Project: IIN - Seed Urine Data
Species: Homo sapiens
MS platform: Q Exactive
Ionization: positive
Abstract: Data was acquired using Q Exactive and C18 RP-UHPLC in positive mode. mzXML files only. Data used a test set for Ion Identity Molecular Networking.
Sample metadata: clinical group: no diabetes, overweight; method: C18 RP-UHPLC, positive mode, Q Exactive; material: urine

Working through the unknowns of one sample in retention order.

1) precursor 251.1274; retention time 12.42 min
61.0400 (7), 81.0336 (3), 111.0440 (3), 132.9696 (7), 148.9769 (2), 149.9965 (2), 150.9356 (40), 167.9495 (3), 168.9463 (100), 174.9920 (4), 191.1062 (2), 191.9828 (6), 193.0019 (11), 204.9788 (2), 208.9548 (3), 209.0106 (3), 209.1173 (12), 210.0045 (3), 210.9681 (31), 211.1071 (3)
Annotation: Tentative composition C14H19O4+. This spectrum alone may not be enough to confirm it. Some main peaks are unassigned, so the spectrum may be mixed.

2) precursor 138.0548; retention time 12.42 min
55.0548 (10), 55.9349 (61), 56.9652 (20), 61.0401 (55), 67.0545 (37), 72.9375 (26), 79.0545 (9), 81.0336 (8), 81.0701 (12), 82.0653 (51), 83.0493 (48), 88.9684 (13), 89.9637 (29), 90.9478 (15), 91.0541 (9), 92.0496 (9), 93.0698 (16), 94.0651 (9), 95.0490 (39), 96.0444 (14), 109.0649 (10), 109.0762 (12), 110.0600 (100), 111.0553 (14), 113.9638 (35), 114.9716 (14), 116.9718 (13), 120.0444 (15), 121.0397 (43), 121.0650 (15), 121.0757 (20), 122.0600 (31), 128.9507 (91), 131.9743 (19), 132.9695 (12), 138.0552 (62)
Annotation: Composition C7H8NO2+; not identified further. Some main peaks are unassigned, so the spectrum may be mixed.

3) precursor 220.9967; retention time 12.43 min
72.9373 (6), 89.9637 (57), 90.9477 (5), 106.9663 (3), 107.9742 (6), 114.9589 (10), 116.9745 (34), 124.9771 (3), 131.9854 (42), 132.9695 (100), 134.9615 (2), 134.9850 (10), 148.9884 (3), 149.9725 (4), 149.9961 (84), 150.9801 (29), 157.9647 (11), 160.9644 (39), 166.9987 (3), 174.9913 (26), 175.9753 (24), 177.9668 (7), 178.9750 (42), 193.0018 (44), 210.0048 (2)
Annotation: Reads as inorganic or metal-containing ion. (p = 0.80)

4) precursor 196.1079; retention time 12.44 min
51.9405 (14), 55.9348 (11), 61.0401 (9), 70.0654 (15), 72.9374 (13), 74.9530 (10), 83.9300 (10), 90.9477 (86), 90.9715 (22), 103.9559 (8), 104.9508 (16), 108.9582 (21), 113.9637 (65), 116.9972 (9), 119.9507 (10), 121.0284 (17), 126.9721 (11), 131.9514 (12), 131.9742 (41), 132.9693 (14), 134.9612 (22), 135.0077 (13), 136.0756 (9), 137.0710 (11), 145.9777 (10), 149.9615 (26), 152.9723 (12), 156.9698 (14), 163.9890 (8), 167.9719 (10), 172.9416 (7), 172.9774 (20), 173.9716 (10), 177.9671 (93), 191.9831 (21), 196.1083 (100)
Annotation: Fragments with one fitting formula: 137.0710 C7H9N2O+, 136.0756 C8H10NO+, 70.0654 C4H8N+. Often a marker: 70.0654 (proline immonium); isomers are possible. No confident formula. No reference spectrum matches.

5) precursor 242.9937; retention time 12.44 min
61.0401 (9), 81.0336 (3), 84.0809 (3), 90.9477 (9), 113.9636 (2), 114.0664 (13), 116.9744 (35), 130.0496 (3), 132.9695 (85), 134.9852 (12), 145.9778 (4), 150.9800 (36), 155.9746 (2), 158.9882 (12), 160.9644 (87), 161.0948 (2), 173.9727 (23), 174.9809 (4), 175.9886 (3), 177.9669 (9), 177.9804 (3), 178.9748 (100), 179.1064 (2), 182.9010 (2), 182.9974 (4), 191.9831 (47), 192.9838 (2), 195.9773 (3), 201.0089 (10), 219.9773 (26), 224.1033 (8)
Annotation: Reads as inorganic or metal-containing ion. (p = 0.80)

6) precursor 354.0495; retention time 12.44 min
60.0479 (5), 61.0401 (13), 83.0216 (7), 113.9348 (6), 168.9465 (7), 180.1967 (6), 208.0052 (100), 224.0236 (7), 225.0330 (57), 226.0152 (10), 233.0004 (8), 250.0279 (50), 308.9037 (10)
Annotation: No confident formula. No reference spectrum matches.

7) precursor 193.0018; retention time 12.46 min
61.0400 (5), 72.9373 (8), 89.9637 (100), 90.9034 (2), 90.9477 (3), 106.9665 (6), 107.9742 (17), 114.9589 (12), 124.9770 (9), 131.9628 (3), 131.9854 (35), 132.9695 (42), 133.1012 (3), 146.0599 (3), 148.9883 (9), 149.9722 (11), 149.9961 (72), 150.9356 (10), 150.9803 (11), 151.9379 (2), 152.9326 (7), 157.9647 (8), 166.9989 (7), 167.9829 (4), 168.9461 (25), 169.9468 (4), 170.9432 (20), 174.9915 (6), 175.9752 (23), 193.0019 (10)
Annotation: Reads as inorganic or metal-containing ion. (p = 0.80)

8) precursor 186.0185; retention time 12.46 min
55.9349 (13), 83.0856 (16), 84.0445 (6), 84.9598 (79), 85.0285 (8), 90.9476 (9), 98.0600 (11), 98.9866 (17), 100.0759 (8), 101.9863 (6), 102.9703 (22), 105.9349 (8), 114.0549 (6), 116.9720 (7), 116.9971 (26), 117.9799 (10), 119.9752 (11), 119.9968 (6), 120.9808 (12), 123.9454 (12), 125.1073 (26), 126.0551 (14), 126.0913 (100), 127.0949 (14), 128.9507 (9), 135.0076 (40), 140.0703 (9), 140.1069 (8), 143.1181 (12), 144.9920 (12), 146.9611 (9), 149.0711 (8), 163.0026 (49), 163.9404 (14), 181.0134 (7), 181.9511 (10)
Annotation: No confident formula. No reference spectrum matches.
